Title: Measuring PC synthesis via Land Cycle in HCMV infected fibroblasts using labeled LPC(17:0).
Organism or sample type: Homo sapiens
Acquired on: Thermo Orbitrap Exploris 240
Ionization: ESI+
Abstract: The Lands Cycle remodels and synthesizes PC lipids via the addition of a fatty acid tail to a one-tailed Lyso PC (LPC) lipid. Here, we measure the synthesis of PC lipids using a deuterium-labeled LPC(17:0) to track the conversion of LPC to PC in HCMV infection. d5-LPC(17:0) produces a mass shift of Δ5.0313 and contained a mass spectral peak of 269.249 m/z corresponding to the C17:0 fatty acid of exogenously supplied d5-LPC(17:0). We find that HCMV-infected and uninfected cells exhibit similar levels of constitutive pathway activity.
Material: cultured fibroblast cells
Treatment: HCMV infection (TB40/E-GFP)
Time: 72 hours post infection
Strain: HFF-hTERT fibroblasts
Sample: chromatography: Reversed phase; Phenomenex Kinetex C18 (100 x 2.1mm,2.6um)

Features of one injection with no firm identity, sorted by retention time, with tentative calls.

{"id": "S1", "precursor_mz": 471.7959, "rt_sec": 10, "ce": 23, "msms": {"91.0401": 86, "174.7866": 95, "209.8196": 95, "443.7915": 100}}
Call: Reads as inorganic or metal-containing ion.

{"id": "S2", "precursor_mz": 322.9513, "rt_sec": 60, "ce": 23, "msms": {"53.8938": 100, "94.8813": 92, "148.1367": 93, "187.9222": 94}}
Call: Reads as inorganic or metal-containing ion.

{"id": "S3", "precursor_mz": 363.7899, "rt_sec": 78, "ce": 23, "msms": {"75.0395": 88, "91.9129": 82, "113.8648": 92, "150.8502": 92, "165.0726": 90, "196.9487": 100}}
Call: Reads as inorganic or metal-containing ion.

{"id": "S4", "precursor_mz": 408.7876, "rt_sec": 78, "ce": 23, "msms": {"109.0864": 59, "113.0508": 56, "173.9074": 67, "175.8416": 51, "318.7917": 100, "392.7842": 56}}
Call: Reads as inorganic or metal-containing ion.

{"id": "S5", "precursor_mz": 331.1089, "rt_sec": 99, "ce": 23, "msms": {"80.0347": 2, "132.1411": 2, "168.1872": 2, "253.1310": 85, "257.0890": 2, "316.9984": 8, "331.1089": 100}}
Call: Likely benzylpenilloic acid, CC1(C)SC(CNC(=O)Cc2ccccc2)NC1C(=O)O (C15H20N2O3S, [M+Na]+). Class: Carboxylic acids and derivatives. Another ion of the same compound would help confirm this.

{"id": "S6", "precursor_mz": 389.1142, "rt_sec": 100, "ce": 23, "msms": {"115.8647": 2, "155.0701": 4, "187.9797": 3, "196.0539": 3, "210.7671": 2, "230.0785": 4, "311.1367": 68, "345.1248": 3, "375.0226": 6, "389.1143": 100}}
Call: [M+Na]+ of C17H22N2O5S; best candidate, uncertain: COC(=O)C(NC(=O)Cc1ccccc1)C1NC(C(=O)O)C(C)(C)S1. Another ion of the same compound would help confirm this.

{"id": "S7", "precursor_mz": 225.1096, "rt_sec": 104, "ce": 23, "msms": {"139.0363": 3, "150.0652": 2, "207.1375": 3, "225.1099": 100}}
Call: Ion formula probably C10H18NaO4+.

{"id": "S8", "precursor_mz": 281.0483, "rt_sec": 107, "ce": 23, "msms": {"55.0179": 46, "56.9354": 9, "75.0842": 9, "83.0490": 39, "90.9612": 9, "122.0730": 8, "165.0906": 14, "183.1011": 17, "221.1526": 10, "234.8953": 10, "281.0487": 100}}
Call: No annotation.
